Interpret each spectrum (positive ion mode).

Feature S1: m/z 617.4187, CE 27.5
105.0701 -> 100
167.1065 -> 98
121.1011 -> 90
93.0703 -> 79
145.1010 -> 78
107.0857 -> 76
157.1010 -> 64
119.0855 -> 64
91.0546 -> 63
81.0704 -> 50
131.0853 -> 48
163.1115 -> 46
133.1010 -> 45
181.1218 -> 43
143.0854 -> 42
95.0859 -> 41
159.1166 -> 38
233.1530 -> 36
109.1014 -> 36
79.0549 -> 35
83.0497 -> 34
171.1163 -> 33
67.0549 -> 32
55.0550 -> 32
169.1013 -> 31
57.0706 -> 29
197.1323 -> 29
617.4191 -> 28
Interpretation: Best ion formula, uncertain: C40H57O5+. Confidence 0.87.
Fragment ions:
- 617.4191: C40H57O5+ (precursor)
- 233.1530: C15H21O2+
- 197.1323: C15H17+
- 181.1218: C11H17O2+
- 171.1163: C13H15+
- 169.1013: C13H13+
- 167.1065: C10H15O2+
- 163.1115: C11H15O+
- 159.1166: C12H15+
- 157.1010: C12H13+
- 145.1010: C11H13+
- 143.0854: C11H11+
- 133.1010: C10H13+
- 131.0853: C10H11+
- 121.1011: C9H13+
- 119.0855: C9H11+
- 109.1014: C8H13+
- 107.0857: C8H11+
- 105.0701: C8H9+
- 95.0859: C7H11+
- 93.0703: C7H9+
- 91.0546: C7H7+
- 83.0497: C5H7O+
- 81.0704: C6H9+
- 79.0549: C6H7+
- 67.0549: C5H7+
- 57.0706: C4H9+
- 55.0550: C4H7+

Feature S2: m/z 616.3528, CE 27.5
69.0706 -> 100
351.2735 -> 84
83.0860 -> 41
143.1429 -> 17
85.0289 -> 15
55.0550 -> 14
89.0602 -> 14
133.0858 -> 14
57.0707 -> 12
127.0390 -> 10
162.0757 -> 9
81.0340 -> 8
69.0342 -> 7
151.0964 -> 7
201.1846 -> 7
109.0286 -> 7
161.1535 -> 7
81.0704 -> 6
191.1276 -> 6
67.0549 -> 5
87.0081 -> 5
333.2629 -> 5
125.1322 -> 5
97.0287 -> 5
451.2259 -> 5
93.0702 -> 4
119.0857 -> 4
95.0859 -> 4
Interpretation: Ranked ion formulas (unconfirmed): C27H54NO14+, score 0.54. If right, neutral C27H50O14, [M+NH4]+. If C27H54NO14+: fragment formulas: 351.2735 C18H39O6+, 333.2629 C18H37O5+, 201.1846 C12H25O2+, 191.1276 C9H19O4+, 162.0757 C6H12NO4+, 161.1535 C9H21O2+, 151.0964 C6H15O4+, 143.1429 C9H19O+, 133.0858 C6H13O3+, 127.0390 C6H7O3+, 125.1322 C9H17+, 119.0857 C9H11+, 109.0286 C6H5O2+, 97.0287 C5H5O2+, 93.0702 C7H9+, 89.0602 C4H9O2+, 87.0081 C3H3O3+, 85.0289 C4H5O2+, 83.0860 C6H11+, 81.0704 C6H9+, 81.0340 C5H5O+, 69.0706 C5H9+, 69.0342 C4H5O+, 67.0549 C5H7+, 57.0707 C4H9+, 55.0550 C4H7+.

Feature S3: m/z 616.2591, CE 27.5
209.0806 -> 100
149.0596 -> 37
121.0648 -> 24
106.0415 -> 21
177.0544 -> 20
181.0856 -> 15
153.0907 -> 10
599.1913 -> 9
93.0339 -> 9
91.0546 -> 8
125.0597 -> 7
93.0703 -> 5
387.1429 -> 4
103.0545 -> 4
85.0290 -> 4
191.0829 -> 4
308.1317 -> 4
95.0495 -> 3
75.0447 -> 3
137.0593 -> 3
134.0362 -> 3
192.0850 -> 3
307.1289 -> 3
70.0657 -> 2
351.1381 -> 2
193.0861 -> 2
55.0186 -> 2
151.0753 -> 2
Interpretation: Tentatively COc1cc(C=CCO)cc(OC)c1OC(CO)C(O)c1cc(OC)c(OC2OC(CO)C(O)C(O)C2O)c(OC)c1 or a related isomer (C28H38O14, [M+NH4]+). Confidence 0.51.
Fragment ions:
- 209.0806: C11H13O4+
- 181.0856: C10H13O3+
- 177.0544: C10H9O3+
- 153.0907: C9H13O2+
- 149.0596: C9H9O2+
- 125.0597: C7H9O2+
- 121.0648: C8H9O+
- 106.0415: C7H6O+•
- 103.0545: C8H7+
- 93.0703: C7H9+
- 93.0339: C6H5O+
- 91.0546: C7H7+

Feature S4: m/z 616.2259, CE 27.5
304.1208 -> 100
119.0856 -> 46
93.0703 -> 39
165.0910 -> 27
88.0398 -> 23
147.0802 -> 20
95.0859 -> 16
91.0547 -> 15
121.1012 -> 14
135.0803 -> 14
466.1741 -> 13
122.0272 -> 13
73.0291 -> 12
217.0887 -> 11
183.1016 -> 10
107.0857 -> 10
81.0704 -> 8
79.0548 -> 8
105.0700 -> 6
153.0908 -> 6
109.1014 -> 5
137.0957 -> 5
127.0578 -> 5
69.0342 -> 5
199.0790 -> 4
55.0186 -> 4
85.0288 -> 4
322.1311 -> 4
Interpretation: Fragments with one fitting formula: 135.0803 C9H11O+, 121.1012 C9H13+, 119.0856 C9H11+, 109.1014 C8H13+, 107.0857 C8H11+, 105.0700 C8H9+, 95.0859 C7H11+, 93.0703 C7H9+, 91.0547 C7H7+, 88.0398 C3H6NO2+, 81.0704 C6H9+, 79.0548 C6H7+.

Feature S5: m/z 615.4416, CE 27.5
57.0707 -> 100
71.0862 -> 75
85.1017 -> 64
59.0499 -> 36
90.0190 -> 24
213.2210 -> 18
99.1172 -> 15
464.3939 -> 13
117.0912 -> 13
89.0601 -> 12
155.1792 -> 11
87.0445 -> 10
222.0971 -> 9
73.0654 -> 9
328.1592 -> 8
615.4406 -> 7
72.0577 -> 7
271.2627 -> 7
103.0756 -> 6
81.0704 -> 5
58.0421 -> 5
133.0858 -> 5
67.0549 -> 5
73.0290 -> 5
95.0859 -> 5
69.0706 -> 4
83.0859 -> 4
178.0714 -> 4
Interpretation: Fragments with one fitting formula: 155.1792 C11H23+, 133.0858 C6H13O3+, 117.0912 C6H13O2+, 103.0756 C5H11O2+, 99.1172 C7H15+, 89.0601 C4H9O2+, 87.0445 C4H7O2+, 85.1017 C6H13+, 81.0704 C6H9+, 73.0654 C4H9O+, 71.0862 C5H11+.

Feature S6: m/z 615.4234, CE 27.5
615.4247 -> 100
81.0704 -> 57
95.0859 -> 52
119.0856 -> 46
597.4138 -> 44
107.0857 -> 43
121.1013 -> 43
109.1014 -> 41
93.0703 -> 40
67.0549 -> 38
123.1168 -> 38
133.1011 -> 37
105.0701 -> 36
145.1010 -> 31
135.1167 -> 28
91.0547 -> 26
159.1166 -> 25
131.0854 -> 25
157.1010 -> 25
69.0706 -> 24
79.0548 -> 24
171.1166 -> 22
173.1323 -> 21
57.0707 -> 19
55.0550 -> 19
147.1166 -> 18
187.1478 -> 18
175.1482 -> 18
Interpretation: Losses from the precursor: H2O to 597.4138. Ranked ion formulas (unconfirmed): C37H59O7+, score 0.72. If right, neutral C37H58O7, [M+H]+. If C37H59O7+: peaks explained: 597.4138 C37H57O6+, 187.1478 C14H19+, 175.1482 C13H19+, 173.1323 C13H17+, 171.1166 C13H15+, 159.1166 C12H15+, 157.1010 C12H13+, 147.1166 C11H15+, 145.1010 C11H13+, 135.1167 C10H15+, 133.1011 C10H13+, 131.0854 C10H11+, 123.1168 C9H15+, 121.1013 C9H13+, 119.0856 C9H11+, 109.1014 C8H13+, 107.0857 C8H11+, 105.0701 C8H9+, 95.0859 C7H11+, 93.0703 C7H9+, 91.0547 C7H7+, 81.0704 C6H9+, 79.0548 C6H7+, 69.0706 C5H9+, 67.0549 C5H7+, 57.0707 C4H9+, 55.0550 C4H7+.

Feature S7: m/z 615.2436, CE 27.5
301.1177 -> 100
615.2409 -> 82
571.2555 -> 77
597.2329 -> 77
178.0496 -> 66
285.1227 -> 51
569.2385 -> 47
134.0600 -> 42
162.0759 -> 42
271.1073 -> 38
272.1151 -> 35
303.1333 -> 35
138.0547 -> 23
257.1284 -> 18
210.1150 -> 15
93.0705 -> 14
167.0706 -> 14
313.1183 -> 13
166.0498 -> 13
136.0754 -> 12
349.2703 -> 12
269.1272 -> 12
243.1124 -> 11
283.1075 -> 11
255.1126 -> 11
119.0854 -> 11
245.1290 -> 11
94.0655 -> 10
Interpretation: Losses from the precursor: CO2 to 571.2555, CH2O2 to 569.2385. Fragments with one fitting formula: 138.0547 C7H8NO2+, 119.0854 C9H11+, 94.0655 C6H8N+, 93.0705 C7H9+. Ranked ion formulas (unconfirmed): C33H35N4O8+, score 0.43.

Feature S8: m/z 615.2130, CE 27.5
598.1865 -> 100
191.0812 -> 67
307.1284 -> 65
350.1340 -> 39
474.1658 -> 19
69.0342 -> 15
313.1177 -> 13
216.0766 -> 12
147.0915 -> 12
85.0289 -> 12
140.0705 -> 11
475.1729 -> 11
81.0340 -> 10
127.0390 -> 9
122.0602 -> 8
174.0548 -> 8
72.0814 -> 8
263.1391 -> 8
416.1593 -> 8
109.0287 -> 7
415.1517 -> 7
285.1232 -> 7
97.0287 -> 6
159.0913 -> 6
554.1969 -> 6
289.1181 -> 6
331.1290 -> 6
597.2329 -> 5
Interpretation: Losses from the precursor: NH3 to 598.1865. Ranked ion formulas (unconfirmed): C25H35N4O14+, score 0.82; C32H36N2NaO7S+, score 0.09. If C25H35N4O14+: main product ions: 598.1865 C25H32N3O14+, 554.1969 C24H32N3O12+, 475.1729 C23H27N2O9+, 416.1593 C24H22N3O4+, 415.1517 C21H23N2O7+, 350.1340 C16H20N3O6+, 331.1290 C17H19N2O5+, 313.1177 C17H17N2O4+, 307.1284 C15H19N2O5+, 289.1181 C15H17N2O4+, 285.1232 C16H17N2O3+, 263.1391 C14H19N2O3+, 216.0766 C11H10N3O2+, 191.0812 C10H11N2O2+, 174.0548 C10H8NO2+, 159.0913 C10H11N2+, 147.0915 C9H11N2+, 140.0705 C7H10NO2+, 127.0390 C6H7O3+, 122.0602 C7H8NO+, 109.0287 C6H5O2+, 97.0287 C5H5O2+, 85.0289 C4H5O2+, 81.0340 C5H5O+, 72.0814 C4H10N+, 69.0342 C4H5O+.

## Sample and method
Species named by the depositors: Pithecellobium dulce
Instrument: Q Exactive
Title: Reference metabolome of Pithecellobium dulce, several tissues, redundant spectra removed
